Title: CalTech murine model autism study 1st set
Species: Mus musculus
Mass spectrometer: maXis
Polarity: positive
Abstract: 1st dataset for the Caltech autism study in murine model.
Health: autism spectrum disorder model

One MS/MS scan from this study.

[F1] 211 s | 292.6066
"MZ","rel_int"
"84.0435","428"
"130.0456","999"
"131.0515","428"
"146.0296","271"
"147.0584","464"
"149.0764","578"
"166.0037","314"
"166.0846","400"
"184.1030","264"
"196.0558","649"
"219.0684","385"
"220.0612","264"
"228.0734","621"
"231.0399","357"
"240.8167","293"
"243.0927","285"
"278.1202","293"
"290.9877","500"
Small ions: 84.0435 C4H6NO+.
